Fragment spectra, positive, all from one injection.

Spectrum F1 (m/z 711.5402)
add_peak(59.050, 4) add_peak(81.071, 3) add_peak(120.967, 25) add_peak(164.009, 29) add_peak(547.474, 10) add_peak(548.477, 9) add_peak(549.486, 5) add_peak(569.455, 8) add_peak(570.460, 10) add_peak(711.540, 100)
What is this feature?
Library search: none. Formula: undetermined. RT = 65.6 min

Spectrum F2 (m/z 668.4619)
add_peak(59.050, 18)(C3H7O+) add_peak(81.070, 32)(C6H9+) add_peak(95.086, 43)(C7H11+) add_peak(109.102, 21)(C8H13+) add_peak(120.966, 100) add_peak(164.008, 99)(C2H8NNaO4P+) add_peak(387.191, 27)(C17H33NaO6P+) add_peak(505.463, 19)(C33H61O3+) add_peak(527.443, 22)(C33H60NaO3+) add_peak(625.418, 20)
Which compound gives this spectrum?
Composition C35H68NNaO7P+; not identified further. Likely class: Glycerophospholipids. RT = 65.8 min

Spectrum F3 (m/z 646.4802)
add_peak(57.071, 12)(C4H9+) add_peak(71.086, 12)(C5H11+) add_peak(81.070, 11)(C6H9+) add_peak(95.086, 16)(C7H11+) add_peak(109.102, 8)(C8H13+) add_peak(264.269, 9)(C18H34N+) add_peak(285.242, 100)(C17H33O3+) add_peak(286.245, 7) add_peak(362.245, 15) add_peak(502.489, 7)
Which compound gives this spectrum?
Ion formula probably C35H69NO7P+. RT = 66.0 min

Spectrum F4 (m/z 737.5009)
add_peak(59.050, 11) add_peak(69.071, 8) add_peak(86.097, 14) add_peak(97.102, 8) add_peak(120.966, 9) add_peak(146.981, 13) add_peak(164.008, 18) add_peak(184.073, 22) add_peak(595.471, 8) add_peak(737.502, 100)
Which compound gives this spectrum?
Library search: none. Formula: undetermined. By mass alone: 97.102 C7H13+, 86.097 C5H12N+, 69.071 C5H9+. RT = 66.1 min

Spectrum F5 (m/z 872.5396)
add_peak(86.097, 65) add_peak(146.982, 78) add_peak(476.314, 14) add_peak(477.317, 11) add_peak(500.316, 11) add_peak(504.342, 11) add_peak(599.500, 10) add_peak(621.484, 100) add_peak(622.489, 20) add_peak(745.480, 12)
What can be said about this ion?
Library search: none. Formula: undetermined. By mass alone: 86.097 C5H12N+. RT = 66.1 min

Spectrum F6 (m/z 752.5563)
add_peak(57.071, 24)(C4H9+) add_peak(69.071, 22)(C5H9+) add_peak(71.086, 19)(C5H11+) add_peak(83.086, 26)(C6H11+) add_peak(86.097, 50)(C5H12N+) add_peak(97.102, 21)(C7H13+) add_peak(146.982, 100)(C2H5NaO4P+) add_peak(184.073, 25) add_peak(318.315, 18)(C20H41NNa+) add_peak(547.516, 18)
Identity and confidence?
Ion formula probably C41H80NNaO7P+. Likely class: Glycerophospholipids. RT = 66.4 min

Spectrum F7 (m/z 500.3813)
add_peak(59.050, 93)(C3H7O+) add_peak(86.097, 100) add_peak(95.086, 18)(C7H11+) add_peak(117.091, 27)(C6H13O2+) add_peak(125.000, 20) add_peak(181.026, 34) add_peak(262.252, 23) add_peak(336.803, 19) add_peak(338.801, 38) add_peak(364.780, 19)
Best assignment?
Ion formula probably C24H54NO9+. RT = 66.5 min

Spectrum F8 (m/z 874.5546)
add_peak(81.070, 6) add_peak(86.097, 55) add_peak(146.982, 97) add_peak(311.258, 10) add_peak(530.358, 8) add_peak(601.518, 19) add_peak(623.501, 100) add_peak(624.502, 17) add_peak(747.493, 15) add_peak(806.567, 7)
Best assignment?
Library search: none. Formula: undetermined. By mass alone: 86.097 C5H12N+, 81.070 C6H9+. RT = 67.5 min

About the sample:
Organism: Bathymodiolus gladius
Mass spectrometer: Q Exactive
Preparation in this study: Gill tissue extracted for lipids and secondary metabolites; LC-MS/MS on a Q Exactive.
Material: gill tissue
Data set: Bathymodiolus comp
